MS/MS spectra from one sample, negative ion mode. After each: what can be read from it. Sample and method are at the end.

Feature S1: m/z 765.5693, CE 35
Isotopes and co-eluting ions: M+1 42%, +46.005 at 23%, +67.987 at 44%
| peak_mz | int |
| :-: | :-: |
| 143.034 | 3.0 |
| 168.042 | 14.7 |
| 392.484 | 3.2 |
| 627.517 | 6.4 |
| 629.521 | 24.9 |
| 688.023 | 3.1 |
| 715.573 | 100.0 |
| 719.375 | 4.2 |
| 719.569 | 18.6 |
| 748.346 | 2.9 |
Tentative composition C41H83ClN2O6P-. Elutes at 446 s.

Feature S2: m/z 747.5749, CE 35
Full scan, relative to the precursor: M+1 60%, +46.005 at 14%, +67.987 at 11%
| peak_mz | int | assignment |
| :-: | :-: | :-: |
| 111.081 | 81.8 | C7H11O- |
| 173.081 | 35.4 | C8H13O4- |
| 229.106 | 18.2 | C11H17O5- |
| 247.117 | 22.1 | C11H19O6- |
| 253.215 | 43.2 | C16H29O2- |
| 255.231 | 20.9 | C16H31O2- |
| 281.247 | 66.7 | C18H33O2- |
| 483.330 | 38.6 | C27H47O7- |
| 511.361 | 64.4 | C29H51O7- |
| 747.574 | 100.0 | C45H79O8- (precursor) |
Likely formula C45H80O8 ([M-H]-, ion C45H79O8-). (p = 0.89). Elutes at 444 s.

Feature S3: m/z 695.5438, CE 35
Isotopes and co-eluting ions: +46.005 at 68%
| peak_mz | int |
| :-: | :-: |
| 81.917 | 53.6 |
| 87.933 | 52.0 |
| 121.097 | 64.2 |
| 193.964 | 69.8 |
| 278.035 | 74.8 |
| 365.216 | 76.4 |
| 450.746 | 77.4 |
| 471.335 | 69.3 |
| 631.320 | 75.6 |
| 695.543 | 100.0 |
Composition C41H75O8-; not identified further. A better scan would help confirm this. Much of the strong signal is not assigned to this ion. Elutes at 445 s.

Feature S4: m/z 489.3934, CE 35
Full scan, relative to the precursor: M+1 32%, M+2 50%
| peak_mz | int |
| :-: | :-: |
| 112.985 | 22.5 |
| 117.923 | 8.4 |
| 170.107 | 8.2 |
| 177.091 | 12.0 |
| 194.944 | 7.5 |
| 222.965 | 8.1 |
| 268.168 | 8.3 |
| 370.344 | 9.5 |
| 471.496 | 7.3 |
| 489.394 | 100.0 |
Tentative composition C31H53O4-. Elutes at 444 s.

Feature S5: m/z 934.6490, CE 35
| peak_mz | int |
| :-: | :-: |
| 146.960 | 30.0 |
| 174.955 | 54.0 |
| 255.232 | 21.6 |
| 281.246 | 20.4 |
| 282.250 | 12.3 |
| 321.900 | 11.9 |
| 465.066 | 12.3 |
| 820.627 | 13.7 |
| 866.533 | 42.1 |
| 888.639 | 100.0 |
Tentative composition C53H93NO10P-. A better scan would help confirm this. The spectrum may be mixed. Elutes at 445 s.

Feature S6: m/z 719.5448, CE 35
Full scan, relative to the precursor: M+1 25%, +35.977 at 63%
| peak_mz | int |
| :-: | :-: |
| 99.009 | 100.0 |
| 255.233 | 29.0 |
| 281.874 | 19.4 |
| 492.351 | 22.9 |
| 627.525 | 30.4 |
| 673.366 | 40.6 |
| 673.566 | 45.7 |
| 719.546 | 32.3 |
Tentative composition C43H75O8-. A better scan would help confirm this. Elutes at 446 s.

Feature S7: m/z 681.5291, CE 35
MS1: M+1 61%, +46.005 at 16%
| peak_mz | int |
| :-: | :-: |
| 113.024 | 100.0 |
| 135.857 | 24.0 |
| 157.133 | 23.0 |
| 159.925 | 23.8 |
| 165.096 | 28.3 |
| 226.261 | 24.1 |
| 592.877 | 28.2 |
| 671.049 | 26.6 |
Likely inorganic or metal-containing ion. A better scan would help confirm this. (p = 0.78). Elutes at 443 s.

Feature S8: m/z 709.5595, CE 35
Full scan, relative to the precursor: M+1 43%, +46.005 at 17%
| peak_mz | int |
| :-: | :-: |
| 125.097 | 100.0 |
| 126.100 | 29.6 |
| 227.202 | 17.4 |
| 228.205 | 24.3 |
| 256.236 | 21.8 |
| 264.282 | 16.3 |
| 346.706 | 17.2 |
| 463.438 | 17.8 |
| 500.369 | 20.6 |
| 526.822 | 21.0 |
Tentative composition C42H77O8-. Elutes at 444 s.

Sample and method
Organism: Homo sapiens
Acquired on: Obitrap ID-X Tribrid
Clinical group: deceased body donor
Decomposition stage: Fresh
Time: 2-10 days (fresh, pre-placement)
Method: HILIC, negative ESI, metabolomics
Material: tibial bone
Data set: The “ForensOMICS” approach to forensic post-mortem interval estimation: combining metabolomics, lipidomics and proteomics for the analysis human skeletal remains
